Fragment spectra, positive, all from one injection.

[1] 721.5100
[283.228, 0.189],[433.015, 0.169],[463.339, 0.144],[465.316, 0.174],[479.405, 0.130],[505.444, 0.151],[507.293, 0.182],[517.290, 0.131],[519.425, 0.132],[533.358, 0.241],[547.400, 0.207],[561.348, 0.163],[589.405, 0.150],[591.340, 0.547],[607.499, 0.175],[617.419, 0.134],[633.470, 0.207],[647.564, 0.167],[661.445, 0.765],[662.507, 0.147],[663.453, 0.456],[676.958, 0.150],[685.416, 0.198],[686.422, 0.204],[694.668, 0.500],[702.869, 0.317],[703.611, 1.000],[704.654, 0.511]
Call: Ion formula probably C38H73O12+. This scan alone may not settle the call. RT 1286 s.

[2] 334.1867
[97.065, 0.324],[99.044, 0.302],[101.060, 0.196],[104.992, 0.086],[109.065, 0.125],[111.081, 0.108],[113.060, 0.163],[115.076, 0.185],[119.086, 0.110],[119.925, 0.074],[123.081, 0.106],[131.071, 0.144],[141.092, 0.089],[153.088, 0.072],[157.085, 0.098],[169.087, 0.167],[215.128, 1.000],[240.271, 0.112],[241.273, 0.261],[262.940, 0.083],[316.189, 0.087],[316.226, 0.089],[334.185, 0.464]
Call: Ion formula probably C15H28NO7+. This scan alone may not settle the call. RT 1287 s.
Fragment ions: m/z 334.185 C15H28NO7+ (precursor) | m/z 215.128 C11H19O4+ loss of C4H9NO3 | m/z 169.087 C9H13O3+ loss of C6H15NO4 | m/z 157.085 C8H13O3+ loss of C7H15NO4 | m/z 141.092 C8H13O2+ loss of C7H15NO5 | m/z 131.071 C6H11O3+ | m/z 123.081 C8H11O+ | m/z 119.086 C9H11+ | m/z 115.076 C6H11O2+ | m/z 113.060 C6H9O2+ | m/z 111.081 C7H11O+ | m/z 109.065 C7H9O+ | m/z 101.060 C5H9O2+ | m/z 99.044 C5H7O2+ | m/z 97.065 C6H9O+

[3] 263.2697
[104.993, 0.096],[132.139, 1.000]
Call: Ion formula probably C14H35N2O2+. RT 1289 s.
Fragment ions: m/z 132.139 C7H18NO+ loss of C7H17NO

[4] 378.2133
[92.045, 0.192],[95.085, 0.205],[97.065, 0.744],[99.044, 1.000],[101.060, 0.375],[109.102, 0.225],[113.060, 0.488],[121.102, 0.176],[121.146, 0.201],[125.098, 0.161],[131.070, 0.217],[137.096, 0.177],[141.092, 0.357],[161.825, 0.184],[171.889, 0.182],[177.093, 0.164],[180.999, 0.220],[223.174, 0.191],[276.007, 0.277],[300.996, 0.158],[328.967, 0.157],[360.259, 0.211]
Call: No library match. Candidate ion formulas, none certain: C17H32NO8+ (score 0.28, explains 62%). Low-mass fragments fit 141.092 C8H13O2+, 121.102 C9H13+, 109.102 C8H13+. RT 1291 s.

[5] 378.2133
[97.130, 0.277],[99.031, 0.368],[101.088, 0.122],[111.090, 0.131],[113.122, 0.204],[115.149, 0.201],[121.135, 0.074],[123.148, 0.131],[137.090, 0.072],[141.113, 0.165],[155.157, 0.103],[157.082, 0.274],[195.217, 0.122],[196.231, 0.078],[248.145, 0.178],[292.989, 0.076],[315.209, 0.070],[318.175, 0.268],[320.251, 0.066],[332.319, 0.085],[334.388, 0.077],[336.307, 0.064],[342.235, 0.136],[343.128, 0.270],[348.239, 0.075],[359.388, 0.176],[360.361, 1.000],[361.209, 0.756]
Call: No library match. Formula: undetermined. Losses from the precursor: HCl to 342.235. Low-mass fragments fit 115.149 C8H19+. RT 1291 s.

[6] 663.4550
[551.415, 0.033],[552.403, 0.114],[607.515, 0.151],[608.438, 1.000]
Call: Likely Tris(2,4-di-tert-butylphenyl)phosphate, CC(C)(C)c1ccc(OP(=O)(Oc2ccc(C(C)(C)C)cc2C(C)(C)C)Oc2ccc(C(C)(C)C)cc2C(C)(C)C)c(C(C)(C)C)c1 (C42H63O4P, [M+H]+). Class: Organic phosphoric acids and derivatives. This scan alone may not settle the call. RT 1295 s.
Structure candidates for C42H63O4P [M+H]+, most likely first: Tris(2,4-di-tert-butylphenyl)phosphate, CC(C)(C)c1ccc(OP(=O)(Oc2ccc(C(C)(C)C)cc2C(C)(C)C)Oc2ccc(C(C)(C)C)cc2C(C)(C)C)c(C(C)(C)C)c1: 77% | something else: 23%

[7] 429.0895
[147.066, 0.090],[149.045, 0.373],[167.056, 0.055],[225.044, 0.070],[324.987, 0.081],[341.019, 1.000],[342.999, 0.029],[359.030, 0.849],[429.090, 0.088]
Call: Likely siloxane background ion. RT 1301 s.

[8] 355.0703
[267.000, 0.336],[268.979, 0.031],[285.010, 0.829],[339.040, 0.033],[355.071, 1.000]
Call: Likely siloxane background ion. RT 1304 s.

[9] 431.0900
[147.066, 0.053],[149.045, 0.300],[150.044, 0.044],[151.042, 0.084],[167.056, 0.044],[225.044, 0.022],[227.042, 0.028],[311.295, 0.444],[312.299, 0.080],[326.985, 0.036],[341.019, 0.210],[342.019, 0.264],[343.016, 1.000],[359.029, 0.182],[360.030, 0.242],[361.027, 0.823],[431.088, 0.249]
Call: Likely metal adduct ion. RT 1306 s.

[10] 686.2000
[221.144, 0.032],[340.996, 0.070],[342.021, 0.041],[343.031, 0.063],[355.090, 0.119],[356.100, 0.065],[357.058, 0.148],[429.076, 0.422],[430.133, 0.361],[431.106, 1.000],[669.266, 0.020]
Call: Likely siloxane background ion. This scan alone may not settle the call. RT 1309 s.

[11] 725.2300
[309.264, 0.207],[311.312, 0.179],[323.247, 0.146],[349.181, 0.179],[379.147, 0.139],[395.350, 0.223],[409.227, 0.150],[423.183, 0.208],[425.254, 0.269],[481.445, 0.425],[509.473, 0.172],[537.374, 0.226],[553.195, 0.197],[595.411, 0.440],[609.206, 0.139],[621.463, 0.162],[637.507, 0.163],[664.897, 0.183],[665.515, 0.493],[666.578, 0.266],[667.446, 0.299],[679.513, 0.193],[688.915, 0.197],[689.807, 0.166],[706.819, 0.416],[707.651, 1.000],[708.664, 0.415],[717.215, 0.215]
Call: Ion formula probably C33H41O18+. RT 1310 s.

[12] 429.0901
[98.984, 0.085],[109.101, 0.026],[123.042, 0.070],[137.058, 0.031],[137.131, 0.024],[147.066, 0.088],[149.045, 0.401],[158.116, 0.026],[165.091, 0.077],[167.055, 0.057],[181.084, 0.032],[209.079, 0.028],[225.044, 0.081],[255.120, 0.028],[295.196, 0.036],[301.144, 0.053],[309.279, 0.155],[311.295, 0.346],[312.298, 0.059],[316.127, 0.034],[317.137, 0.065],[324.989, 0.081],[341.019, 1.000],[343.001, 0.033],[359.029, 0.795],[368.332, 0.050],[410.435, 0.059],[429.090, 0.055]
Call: Likely siloxane background ion. RT 1314 s.

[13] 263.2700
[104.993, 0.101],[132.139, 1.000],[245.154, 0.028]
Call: Ion formula probably C14H35N2O2+. RT 1315 s.
Fragment ions: m/z 132.139 C7H18NO+ loss of C7H17NO

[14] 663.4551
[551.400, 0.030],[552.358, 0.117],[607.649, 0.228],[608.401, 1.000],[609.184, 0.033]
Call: Likely Tris(2,4-di-tert-butylphenyl)phosphate, CC(C)(C)c1ccc(OP(=O)(Oc2ccc(C(C)(C)C)cc2C(C)(C)C)Oc2ccc(C(C)(C)C)cc2C(C)(C)C)c(C(C)(C)C)c1 (C42H63O4P, [M+H]+). This scan alone may not settle the call. RT 1317 s.
Structure candidates for C42H63O4P [M+H]+, most likely first: Tris(2,4-di-tert-butylphenyl)phosphate, CC(C)(C)c1ccc(OP(=O)(Oc2ccc(C(C)(C)C)cc2C(C)(C)C)Oc2ccc(C(C)(C)C)cc2C(C)(C)C)c(C(C)(C)C)c1: 76% | something else: 24%

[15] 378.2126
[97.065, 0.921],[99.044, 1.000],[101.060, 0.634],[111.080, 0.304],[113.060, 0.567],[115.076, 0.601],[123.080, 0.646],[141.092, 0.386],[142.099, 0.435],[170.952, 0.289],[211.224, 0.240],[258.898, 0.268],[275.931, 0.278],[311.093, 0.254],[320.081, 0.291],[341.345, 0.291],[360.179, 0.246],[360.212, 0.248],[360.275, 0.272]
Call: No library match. Candidate ion formulas, none certain: C17H32NO8+ (score 0.35, explains 61%). RT 1317 s.

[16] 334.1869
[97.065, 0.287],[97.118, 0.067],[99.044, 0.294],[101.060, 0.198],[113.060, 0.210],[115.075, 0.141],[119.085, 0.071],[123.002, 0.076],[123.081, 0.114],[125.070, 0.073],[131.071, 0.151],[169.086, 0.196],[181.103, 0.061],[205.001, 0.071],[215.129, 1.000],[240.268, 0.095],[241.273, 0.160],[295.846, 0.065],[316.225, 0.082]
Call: Ion formula probably C15H28NO7+. The call may need more than this one scan. RT 1318 s.
Fragment ions: m/z 215.129 C11H19O4+ loss of C4H9NO3 | m/z 181.103 C14H13+ loss of CH15NO7 | m/z 169.086 C9H13O3+ loss of C6H15NO4 | m/z 131.071 C6H11O3+ | m/z 123.081 C8H11O+ | m/z 119.085 C9H11+ | m/z 115.075 C6H11O2+ | m/z 113.060 C6H9O2+ | m/z 101.060 C5H9O2+ | m/z 99.044 C5H7O2+ | m/z 97.065 C6H9O+

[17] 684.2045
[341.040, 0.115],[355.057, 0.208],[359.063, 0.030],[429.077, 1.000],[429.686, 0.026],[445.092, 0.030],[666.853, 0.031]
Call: Likely siloxane background ion. This scan alone may not settle the call. RT 1321 s.

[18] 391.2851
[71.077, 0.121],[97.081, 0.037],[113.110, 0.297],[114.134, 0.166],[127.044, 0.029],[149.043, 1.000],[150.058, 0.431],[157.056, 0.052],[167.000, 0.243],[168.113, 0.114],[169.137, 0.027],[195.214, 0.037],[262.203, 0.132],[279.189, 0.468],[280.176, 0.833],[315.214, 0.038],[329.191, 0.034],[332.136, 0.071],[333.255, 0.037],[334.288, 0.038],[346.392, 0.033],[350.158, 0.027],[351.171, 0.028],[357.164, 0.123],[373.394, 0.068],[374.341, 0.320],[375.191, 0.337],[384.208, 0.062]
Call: Ion formula probably C24H39O4+. This scan alone may not settle the call. Much of the strong signal is not assigned to this ion. RT 1322 s.

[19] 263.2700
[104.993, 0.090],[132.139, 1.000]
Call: Ion formula probably C14H35N2O2+. RT 1325 s.
Fragment ions: m/z 132.139 C7H18NO+ loss of C7H17NO

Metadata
Acquired on: LTQ Velos ETD
Sample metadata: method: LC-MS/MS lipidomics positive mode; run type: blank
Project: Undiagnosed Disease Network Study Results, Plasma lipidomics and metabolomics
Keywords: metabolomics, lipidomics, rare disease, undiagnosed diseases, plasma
